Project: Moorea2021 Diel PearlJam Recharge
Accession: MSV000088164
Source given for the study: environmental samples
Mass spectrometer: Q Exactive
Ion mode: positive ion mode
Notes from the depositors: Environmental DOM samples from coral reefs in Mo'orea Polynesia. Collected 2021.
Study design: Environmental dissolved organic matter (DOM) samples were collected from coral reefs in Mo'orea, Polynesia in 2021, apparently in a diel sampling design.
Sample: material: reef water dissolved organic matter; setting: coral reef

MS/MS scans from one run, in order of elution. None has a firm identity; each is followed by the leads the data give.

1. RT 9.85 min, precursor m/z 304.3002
304.3001, 100.0 "precursor" | 91.0543, 38.7 "C7H7+" | 212.2374, 24.8 "C14H30N+"
Result: [M]+ of C21H38N: Benzododecinium, CCCCCCCCCCCC[N+](C)(C)Cc1ccccc1, or an isomer much like it. Class: Benzene and substituted derivatives.
Structure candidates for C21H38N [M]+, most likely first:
  Benzododecinium, CCCCCCCCCCCC[N+](C)(C)Cc1ccccc1 97%
  none of these 3%

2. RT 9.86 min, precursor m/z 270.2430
193.0684, 100.0 | 179.0528, 45.2 | 95.0858, 29.3 "C7H11+" | 81.0702, 27.7 "C6H9+" | 217.1951, 25.4 "C16H25+" | 109.1015, 23.7 "C8H13+" | 97.1013, 22.2 "C7H13+" | 270.2455, 20.7 "precursor" | 111.1169, 20.4 "C8H15+" | 83.0859, 19.6 "C6H11+" | 235.2055, 18.2 "C16H27O+" | 123.1168, 16.0 "C9H15+" | 147.1168, 15.5 "C11H15+" | 121.1015, 14.0 "C9H13+" | 135.1165, 13.4 "C10H15+" | 161.1325, 13.3 | 235.1693, 12.5 | 253.1003, 10.2 | 207.2109, 10.1 "C15H27+" | 225.2211, 9.8 "C15H29O+" | 133.1013, 9.2 "C10H13+" | 252.2043, 8.8 | 253.1796, 8.6 | 137.1326, 8.5 "C10H17+" | 99.0806, 8.4 "C6H11O+" | 107.0858, 8.2 "C8H11+" | 253.2170, 7.6 "C16H29O2+" | 153.1278, 7.5 "C10H17O+" | 252.1464, 7.5 | 228.1463, 7.5 | 93.0698, 7.4 "C7H9+" | 119.0856, 7.4 "C9H11+" | 165.1277, 7.4 | 125.0961, 7.2 "C8H13O+" | 139.1119, 6.9 "C9H15O+" | 125.1327, 6.7 "C9H17+"
Result: Composition C16H32NO2+; not identified further.

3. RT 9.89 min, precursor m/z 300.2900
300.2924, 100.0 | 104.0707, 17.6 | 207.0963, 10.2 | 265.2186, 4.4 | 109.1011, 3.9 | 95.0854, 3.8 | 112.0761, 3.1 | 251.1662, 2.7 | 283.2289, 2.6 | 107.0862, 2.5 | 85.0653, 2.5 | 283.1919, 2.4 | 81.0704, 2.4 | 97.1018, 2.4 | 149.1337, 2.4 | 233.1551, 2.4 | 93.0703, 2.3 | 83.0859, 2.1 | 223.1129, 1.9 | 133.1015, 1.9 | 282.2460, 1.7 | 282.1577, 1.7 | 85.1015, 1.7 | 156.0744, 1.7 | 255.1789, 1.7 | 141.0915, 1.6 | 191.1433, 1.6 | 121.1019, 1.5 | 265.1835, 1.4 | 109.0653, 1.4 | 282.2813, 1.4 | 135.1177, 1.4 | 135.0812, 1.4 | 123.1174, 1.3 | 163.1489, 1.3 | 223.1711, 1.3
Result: Small ions: 104.0707 C4H10NO2+, 95.0854 C7H11+, 93.0703 C7H9+, 85.1015 C6H13+, 85.0653 C5H9O+, 83.0859 C6H11+, 81.0704 C6H9+.

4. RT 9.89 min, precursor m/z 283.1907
283.1906, 100.0 "precursor" | 265.1228, 45.6 | 95.0857, 43.9 "C7H11+" | 109.1013, 33.9 "C8H13+" | 265.1834, 33.3 | 147.1172, 32.3 "C11H15+" | 107.0856, 30.5 "C8H11+" | 121.1012, 30.3 "C9H13+" | 135.1169, 27.6 "C10H15+" | 223.1697, 26.9 "C14H23O2+" | 223.1127, 26.7 | 81.0702, 26.0 "C6H9+" | 265.1579, 23.5 | 265.2158, 22.7 | 133.1013, 19.8 "C10H13+" | 205.1587, 19.4 "C14H21O+" | 83.0858, 19.1 "C6H11+" | 99.0441, 19.1 "C5H7O2+" | 93.0703, 18.6 "C7H9+" | 241.1593, 18.5 | 149.1323, 16.7 "C11H17+" | 119.0860, 16.2 "C9H11+" | 153.1276, 15.9 "C10H17O+" | 113.0598, 15.8 "C6H9O2+" | 187.1483, 15.4 "C14H19+" | 145.1014, 15.2 "C11H13+" | 137.0961, 14.4 "C9H13O+" | 85.0649, 14.4 "C5H9O+" | 97.1013, 14.1 "C7H13+" | 149.0961, 14.0 "C10H13O+" | 251.1641, 13.7 "C15H23O3+" | 223.1485, 13.6 | 111.0806, 13.6 "C7H11O+" | 123.0802, 13.0 "C8H11O+" | 177.1642, 12.6 "C13H21+" | 123.1167, 12.5 "C9H15+"
Result: Composition C16H27O4+; not identified further.

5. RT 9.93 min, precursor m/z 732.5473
117.0911, 100.0 "C6H13O2+" | 175.1331, 47.3 "C9H19O3+" | 115.0753, 20.9 "C6H11O2+" | 233.1751, 16.6 "C12H25O4+" | 99.0806, 7.6 "C6H11O+" | 101.0963, 4.1 "C6H13O+" | 291.2161, 3.7 | 87.0442, 3.6 | 97.0649, 3.4 | 157.1225, 2.6 | 159.1373, 2.5 | 359.6711, 2.0
Result: Likely PPG (12), CC(O)COC(C)COC(C)COC(C)COC(C)COC(C)COC(C)COC(C)COC(C)COC(C)COC(C)COC(C)CO (C36H74O13, [M+NH4]+).
Structure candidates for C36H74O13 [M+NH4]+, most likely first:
  PPG (12), CC(O)COC(C)COC(C)COC(C)COC(C)COC(C)COC(C)COC(C)COC(C)COC(C)COC(C)COC(C)CO 89%
  none of these 11%

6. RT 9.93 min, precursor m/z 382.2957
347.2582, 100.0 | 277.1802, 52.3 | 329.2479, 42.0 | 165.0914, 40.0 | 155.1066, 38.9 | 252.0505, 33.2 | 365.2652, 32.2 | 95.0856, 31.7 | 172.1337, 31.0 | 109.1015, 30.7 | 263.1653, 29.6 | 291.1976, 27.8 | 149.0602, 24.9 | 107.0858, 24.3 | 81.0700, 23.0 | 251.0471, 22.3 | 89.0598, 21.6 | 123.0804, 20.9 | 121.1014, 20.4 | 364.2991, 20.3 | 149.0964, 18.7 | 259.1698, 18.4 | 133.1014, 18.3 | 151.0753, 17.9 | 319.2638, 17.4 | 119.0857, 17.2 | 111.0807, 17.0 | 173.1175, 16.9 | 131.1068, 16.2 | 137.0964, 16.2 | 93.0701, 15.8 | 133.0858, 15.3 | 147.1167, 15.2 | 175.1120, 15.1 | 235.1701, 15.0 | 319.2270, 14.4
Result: Neutral losses: H2O + NH3 to 347.2582. Small ions: 173.1175 C9H17O3+, 172.1337 C9H18NO2+, 165.0914 C10H13O2+, 155.1066 C9H15O2+, 149.0964 C10H13O+, 147.1167 C11H15+, 137.0964 C9H13O+, 133.1014 C10H13+, 133.0858 C6H13O3+, 131.1068 C7H15O2+, 123.0804 C8H11O+, 121.1014 C9H13+, 119.0857 C9H11+, 111.0807 C7H11O+, 109.1015 C8H13+, 107.0858 C8H11+, 95.0856 C7H11+, 93.0701 C7H9+, 89.0598 C4H9O2+, 81.0700 C6H9+. Possible markers: 133.0858 (polyethylene glycol unit), 89.0598 (polyethylene glycol unit).

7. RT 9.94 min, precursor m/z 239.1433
239.1440, 100.0 "precursor" | 105.0337, 65.0 "C7H5O+" | 163.0757, 60.5 | 95.0856, 20.7 "C7H11+" | 161.1338, 15.9 | 165.0916, 14.6 | 81.0702, 14.4 "C6H9+" | 203.1816, 13.5 | 221.1909, 13.4 | 179.0862, 12.9 "C14H11+" | 121.1013, 11.9 "C9H13+" | 197.1330, 11.7 "C15H17+" | 109.1013, 11.4 "C8H13+" | 107.0853, 11.0 "C8H11+" | 147.1172, 10.0 "C11H15+" | 123.0806, 9.8 "C8H11O+" | 93.0700, 8.5 "C7H9+" | 133.1015, 8.5 "C10H13+" | 163.1489, 8.3 | 123.1171, 7.7 "C9H15+" | 119.0858, 7.6 "C9H11+" | 149.1328, 7.1 | 95.0493, 6.9 "C6H7O+" | 197.0966, 6.9 "C14H13O+" | 83.0859, 6.8 "C6H11+" | 109.0652, 6.8 "C7H9O+" | 221.1552, 6.7 | 111.0805, 6.6 "C7H11O+" | 195.1180, 6.5 "C15H15+" | 165.1276, 6.5 | 175.1486, 6.5 | 105.0702, 6.1 "C8H9+" | 137.0966, 6.1 "C9H13O+" | 125.0966, 6.0 "C8H13O+" | 221.0965, 6.0 | 165.0706, 5.5 "C13H9+"
Result: Best ion formula, uncertain: C17H19O+.

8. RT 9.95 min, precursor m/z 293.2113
149.0236, 100.0 | 257.1903, 79.9 "C18H25O+" | 217.1591, 73.4 "C15H21O+" | 131.0857, 54.1 "C10H11+" | 275.2007, 32.9 "C18H27O2+" | 251.1433, 30.8 | 293.2098, 30.2 "precursor" | 203.1068, 28.6 | 251.0471, 16.8 | 215.1793, 15.7 "C16H23+" | 229.1954, 12.4 "C17H25+" | 109.1015, 11.8 "C8H13+" | 119.0856, 11.5 "C9H11+" | 95.0857, 11.1 "C7H11+" | 145.1012, 10.0 "C11H13+" | 173.1323, 10.0 "C13H17+" | 121.1013, 9.9 "C9H13+" | 187.1480, 9.8 "C14H19+" | 81.0702, 9.4 "C6H9+" | 147.1170, 8.7 "C11H15+" | 107.0858, 8.6 "C8H11+" | 199.1485, 8.6 "C15H19+" | 105.0700, 8.5 "C8H9+" | 123.0805, 8.4 "C8H11O+" | 275.1400, 8.0 | 133.1011, 7.9 "C10H13+" | 239.1807, 7.9 | 129.0702, 7.4 "C10H9+" | 135.1170, 7.3 "C10H15+" | 159.1171, 7.1 "C12H15+" | 257.1331, 7.0 | 213.1643, 7.0 "C16H21+" | 275.1079, 6.8 | 145.0651, 6.8 "C10H9O+" | 95.0493, 6.4 "C6H7O+" | 201.1275, 6.1
Result: Composition C18H29O3+; not identified further.

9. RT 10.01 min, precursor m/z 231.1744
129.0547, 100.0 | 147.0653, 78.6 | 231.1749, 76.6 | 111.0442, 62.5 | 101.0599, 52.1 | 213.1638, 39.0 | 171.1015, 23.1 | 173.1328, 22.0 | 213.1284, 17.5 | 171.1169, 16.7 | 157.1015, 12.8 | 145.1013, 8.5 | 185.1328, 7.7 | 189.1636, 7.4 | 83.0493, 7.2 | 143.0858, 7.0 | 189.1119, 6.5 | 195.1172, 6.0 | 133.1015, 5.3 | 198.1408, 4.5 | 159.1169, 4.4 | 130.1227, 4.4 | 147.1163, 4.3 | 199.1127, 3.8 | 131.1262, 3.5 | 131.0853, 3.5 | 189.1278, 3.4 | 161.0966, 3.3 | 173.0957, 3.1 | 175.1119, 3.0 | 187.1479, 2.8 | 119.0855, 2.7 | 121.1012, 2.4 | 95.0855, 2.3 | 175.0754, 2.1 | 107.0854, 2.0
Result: Best ion formula, uncertain: C16H23O+. Much of the strong signal is not assigned to this ion.

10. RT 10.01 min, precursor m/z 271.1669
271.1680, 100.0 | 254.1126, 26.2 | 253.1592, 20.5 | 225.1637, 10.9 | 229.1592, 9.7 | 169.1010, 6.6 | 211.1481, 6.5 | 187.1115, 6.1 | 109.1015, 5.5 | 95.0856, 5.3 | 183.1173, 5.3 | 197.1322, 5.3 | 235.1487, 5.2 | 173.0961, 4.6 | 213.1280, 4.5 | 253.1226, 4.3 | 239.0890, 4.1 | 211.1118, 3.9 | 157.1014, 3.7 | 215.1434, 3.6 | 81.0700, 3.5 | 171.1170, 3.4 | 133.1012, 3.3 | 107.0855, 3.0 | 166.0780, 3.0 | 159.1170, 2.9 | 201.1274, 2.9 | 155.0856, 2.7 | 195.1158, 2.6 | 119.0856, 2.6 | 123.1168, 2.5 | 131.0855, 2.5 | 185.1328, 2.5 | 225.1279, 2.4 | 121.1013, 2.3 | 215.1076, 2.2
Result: Best ion formula, uncertain: C16H24NaO2+. A better scan would help confirm this.

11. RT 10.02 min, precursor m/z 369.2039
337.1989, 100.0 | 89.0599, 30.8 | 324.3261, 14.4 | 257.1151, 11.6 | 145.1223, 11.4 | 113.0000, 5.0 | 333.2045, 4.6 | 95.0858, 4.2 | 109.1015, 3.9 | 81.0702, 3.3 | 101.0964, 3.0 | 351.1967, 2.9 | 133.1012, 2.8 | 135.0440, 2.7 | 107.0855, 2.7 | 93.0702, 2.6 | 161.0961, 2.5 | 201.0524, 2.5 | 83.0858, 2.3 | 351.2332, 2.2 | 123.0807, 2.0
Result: Small ions: 145.1223 C8H17O2+, 89.0599 C4H9O2+. Possible markers: 89.0599 (polyethylene glycol unit).

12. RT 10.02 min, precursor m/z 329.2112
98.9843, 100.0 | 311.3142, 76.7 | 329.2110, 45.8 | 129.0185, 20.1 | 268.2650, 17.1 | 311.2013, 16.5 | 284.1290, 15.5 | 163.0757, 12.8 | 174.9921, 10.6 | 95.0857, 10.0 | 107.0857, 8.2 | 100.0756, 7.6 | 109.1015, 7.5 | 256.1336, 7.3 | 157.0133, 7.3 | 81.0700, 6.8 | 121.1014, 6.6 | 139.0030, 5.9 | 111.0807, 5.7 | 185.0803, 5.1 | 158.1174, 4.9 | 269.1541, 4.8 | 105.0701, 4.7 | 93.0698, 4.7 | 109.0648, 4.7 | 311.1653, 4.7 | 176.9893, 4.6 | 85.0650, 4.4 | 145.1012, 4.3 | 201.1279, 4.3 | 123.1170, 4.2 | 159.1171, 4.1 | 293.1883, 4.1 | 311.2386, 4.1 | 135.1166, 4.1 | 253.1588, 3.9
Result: Best ion formula, uncertain: C21H29O3+. Much of the strong signal is not assigned to this ion.

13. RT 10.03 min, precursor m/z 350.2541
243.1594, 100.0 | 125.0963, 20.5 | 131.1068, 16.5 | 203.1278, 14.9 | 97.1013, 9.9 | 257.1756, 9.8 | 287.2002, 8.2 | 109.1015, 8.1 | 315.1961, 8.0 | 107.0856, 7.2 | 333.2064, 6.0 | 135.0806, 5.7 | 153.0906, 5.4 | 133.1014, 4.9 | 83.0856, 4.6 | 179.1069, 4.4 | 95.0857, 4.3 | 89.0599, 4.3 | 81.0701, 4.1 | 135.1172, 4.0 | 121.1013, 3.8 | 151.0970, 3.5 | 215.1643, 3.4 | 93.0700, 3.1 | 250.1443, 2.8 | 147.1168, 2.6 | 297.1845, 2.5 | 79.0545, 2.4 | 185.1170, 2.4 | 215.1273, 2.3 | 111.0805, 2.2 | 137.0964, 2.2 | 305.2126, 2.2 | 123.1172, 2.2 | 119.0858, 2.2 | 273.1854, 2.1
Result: C17H36NO6+; most likely C17H32O6 as [M+NH4]+. No structure assigned. Much of the strong signal is not assigned to this ion.

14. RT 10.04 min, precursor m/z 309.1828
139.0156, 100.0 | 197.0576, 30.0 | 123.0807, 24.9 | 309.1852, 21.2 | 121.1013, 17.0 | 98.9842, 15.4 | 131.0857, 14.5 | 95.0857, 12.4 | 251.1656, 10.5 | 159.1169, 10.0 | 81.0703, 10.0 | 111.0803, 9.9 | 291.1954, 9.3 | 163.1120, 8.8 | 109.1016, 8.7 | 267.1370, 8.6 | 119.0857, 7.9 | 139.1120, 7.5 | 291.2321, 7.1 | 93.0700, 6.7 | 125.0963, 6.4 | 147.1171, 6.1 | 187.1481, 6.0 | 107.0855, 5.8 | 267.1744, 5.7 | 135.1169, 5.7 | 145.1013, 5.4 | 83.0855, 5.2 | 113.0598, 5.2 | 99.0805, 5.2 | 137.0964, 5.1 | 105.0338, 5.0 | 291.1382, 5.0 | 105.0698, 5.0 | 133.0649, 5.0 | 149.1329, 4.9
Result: Small ions: 163.1120 C11H15O+, 159.1169 C12H15+, 147.1171 C11H15+, 145.1013 C11H13+, 139.1120 C9H15O+, 137.0964 C9H13O+, 135.1169 C10H15+, 131.0857 C10H11+, 125.0963 C8H13O+, 123.0807 C8H11O+, 121.1013 C9H13+, 119.0857 C9H11+, 113.0598 C6H9O2+, 111.0803 C7H11O+, 109.1016 C8H13+, 107.0855 C8H11+, 99.0805 C6H11O+, 95.0857 C7H11+, 93.0700 C7H9+, 83.0855 C6H11+, 81.0703 C6H9+. Ranked ion formulas (unconfirmed): C14H30O5P+ (84% of fragment height).

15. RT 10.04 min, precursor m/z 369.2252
89.0599, 100.0 "C4H9O2+" | 257.1151, 63.4 | 145.1225, 46.8 "C8H17O2+" | 324.3264, 22.3 | 112.9998, 13.3 | 101.0962, 9.2 "C6H13O+" | 333.2046, 7.3 | 201.0525, 6.4 | 107.0856, 5.8 "C8H11+" | 109.1012, 5.1 "C8H13+" | 95.0854, 5.0 "C7H11+" | 121.1017, 4.9 "C9H13+" | 337.1981, 4.7 "C17H30NaO5+" | 83.0855, 4.5 "C6H11+" | 139.0155, 4.2 | 133.1018, 3.6 | 119.0852, 3.5 | 135.1172, 3.4 | 291.1740, 3.3 | 351.1948, 3.3 | 81.0703, 3.3 | 316.1984, 3.0 | 123.0801, 2.7 | 93.0701, 2.7 | 99.0443, 2.7 | 351.2347, 2.7 | 161.0971, 2.6 | 149.0961, 2.6 | 309.1868, 2.5 | 153.0912, 2.4 | 147.0801, 2.4 | 163.1478, 2.4 | 205.1226, 2.3 | 137.0965, 2.3 | 157.1009, 2.3 | 159.1169, 2.2
Result: Best ion formula, uncertain: C18H34NaO6+. A better scan would help confirm this.

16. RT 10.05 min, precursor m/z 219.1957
89.0599, 100.0 | 101.0963, 24.0 "C6H13O+" | 161.1326, 20.8 | 107.0704, 17.6 "C4H11O3+" | 201.1641, 17.2 | 83.0858, 13.4 "C6H11+" | 201.1277, 12.0 | 173.1328, 9.8 | 159.1172, 7.8 | 145.1221, 7.6 "C8H17O2+" | 145.1014, 6.7 | 119.0855, 6.0 | 163.1333, 5.7 "C8H19O3+" | 82.9453, 5.6 | 121.1015, 4.9 "C9H13+" | 105.0700, 4.7 | 107.0855, 4.1 "C8H11+" | 95.0856, 4.0 "C7H11+" | 133.1010, 3.9 | 131.0858, 3.8 | 93.0700, 3.3 | 149.0964, 2.8 | 109.1012, 2.7 | 163.1117, 2.0
Result: [M+H]+ of C12H26O3; a weak lead is 1-[2-(2-butoxyethoxy)ethoxy]butane, CCCCOCCOCCOCCCC or something close to it.
